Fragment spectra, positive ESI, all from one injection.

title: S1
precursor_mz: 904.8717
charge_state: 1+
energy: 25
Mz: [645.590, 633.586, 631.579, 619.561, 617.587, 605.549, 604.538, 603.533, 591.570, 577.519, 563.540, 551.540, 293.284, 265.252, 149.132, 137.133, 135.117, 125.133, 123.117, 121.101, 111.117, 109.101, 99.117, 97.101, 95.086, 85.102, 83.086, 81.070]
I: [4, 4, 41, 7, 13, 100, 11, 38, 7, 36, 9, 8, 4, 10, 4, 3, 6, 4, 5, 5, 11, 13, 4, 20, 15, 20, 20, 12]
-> Low-mass fragments fit 135.117 C10H15+, 123.117 C9H15+, 121.101 C9H13+, 111.117 C8H15+, 109.101 C8H13+, 97.101 C7H13+, 95.086 C7H11+, 85.102 C6H13+, 83.086 C6H11+, 81.070 C6H9+. Observed at 18.3 min.

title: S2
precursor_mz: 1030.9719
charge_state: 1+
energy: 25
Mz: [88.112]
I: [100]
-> Best ion formula, uncertain: C66H128NO6+. Confidence 0.83. Observed at 18.3 min.

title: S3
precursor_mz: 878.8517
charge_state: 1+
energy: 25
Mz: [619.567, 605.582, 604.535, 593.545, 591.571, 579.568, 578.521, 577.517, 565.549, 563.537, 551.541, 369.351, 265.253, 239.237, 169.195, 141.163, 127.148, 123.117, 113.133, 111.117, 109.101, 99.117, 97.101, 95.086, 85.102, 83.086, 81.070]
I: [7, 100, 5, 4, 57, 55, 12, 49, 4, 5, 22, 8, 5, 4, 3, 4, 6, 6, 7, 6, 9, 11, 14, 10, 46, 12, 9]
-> Best ion formula, uncertain: C56H112NO5+. Observed at 18.3 min.

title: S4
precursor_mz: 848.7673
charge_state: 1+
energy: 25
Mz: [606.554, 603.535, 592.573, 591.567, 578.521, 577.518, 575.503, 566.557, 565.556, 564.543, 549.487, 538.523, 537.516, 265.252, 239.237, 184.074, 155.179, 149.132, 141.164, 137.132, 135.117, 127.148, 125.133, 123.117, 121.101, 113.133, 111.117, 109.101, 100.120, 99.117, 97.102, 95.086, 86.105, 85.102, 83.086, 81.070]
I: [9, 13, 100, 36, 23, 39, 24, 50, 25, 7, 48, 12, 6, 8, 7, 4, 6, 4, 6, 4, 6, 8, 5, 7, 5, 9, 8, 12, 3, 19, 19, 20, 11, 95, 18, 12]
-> Best ion formula, uncertain: C53H102NO6+. Confidence 0.76. The spectrum may be mixed. Observed at 18.3 min.
Peak assignments: 81.070 C6H9+; 83.086 C6H11+; 85.102 C6H13+; 95.086 C7H11+; 97.102 C7H13+; 99.117 C7H15+; 109.101 C8H13+; 111.117 C8H15+; 113.133 C8H17+; 121.101 C9H13+; 123.117 C9H15+; 125.133 C9H17+; 127.148 C9H19+; 135.117 C10H15+; 137.132 C10H17+; 141.164 C10H21+; 155.179 C11H23+; 239.237 C16H31O+; 265.252 C18H33O+; 549.487 C35H65O4+; 565.556 C37H73O3+; 575.503 C37H67O4+; 577.518 C37H69O4+; 603.535 C39H71O4+

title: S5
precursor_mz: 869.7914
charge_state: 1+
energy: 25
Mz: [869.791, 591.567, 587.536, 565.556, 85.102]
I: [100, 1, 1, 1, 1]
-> Best ion formula, uncertain: C55H106NaO5+. Observed at 18.3 min.
Peak assignments: 85.102 C6H13+; 565.556 C37H73O3+; 587.536 C37H72NaO3+; 869.791 C55H106NaO5+ (precursor)

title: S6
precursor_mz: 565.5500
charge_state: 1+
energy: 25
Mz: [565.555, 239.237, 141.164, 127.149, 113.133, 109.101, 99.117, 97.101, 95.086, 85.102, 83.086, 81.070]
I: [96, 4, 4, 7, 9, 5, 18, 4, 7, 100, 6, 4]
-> Low-mass fragments fit 127.149 C9H19+, 113.133 C8H17+, 109.101 C8H13+, 99.117 C7H15+, 95.086 C7H11+, 85.102 C6H13+, 83.086 C6H11+. Observed at 18.3 min.

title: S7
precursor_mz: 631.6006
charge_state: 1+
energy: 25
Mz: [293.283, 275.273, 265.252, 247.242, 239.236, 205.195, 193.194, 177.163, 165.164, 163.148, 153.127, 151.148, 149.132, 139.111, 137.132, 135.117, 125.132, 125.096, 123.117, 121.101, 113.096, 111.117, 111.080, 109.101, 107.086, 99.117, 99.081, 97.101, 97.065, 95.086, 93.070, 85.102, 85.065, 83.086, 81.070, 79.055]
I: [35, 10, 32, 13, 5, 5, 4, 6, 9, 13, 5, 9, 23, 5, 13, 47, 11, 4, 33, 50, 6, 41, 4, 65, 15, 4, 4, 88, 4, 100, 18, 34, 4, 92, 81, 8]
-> Ranked ion formulas (unconfirmed): C42H79O3+ (87% of fragment height). If right, neutral C42H78O3, [M+H]+. If C42H79O3+: assigned ions: 275.273 C20H35+, 247.242 C18H31+, 239.236 C16H31O+, 205.195 C15H25+, 193.194 C14H25+, 177.163 C13H21+, 165.164 C12H21+, 163.148 C12H19+, 153.127 C10H17O+, 151.148 C11H19+, 149.132 C11H17+, 139.111 C9H15O+, 137.132 C10H17+, 135.117 C10H15+, 125.132 C9H17+, 125.096 C8H13O+, 123.117 C9H15+, 121.101 C9H13+, 113.096 C7H13O+, 111.117 C8H15+, 111.080 C7H11O+, 109.101 C8H13+, 107.086 C8H11+, 99.081 C6H11O+, 97.101 C7H13+, 95.086 C7H11+, 93.070 C7H9+, 85.102 C6H13+, 85.065 C5H9O+, 83.086 C6H11+, 81.070 C6H9+, 79.055 C6H7+. The spectrum may be mixed. Observed at 18.3 min.

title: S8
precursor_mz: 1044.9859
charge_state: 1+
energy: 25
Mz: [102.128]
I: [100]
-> Best ion formula, uncertain: C67H130NO6+. Confidence 0.82. Observed at 18.3 min.

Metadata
Source: Homo sapiens
MS platform: ABI Sciex 6600 TripleTOF
Genotype: circLARP2 knockout
Material: Cultured cells
Strain: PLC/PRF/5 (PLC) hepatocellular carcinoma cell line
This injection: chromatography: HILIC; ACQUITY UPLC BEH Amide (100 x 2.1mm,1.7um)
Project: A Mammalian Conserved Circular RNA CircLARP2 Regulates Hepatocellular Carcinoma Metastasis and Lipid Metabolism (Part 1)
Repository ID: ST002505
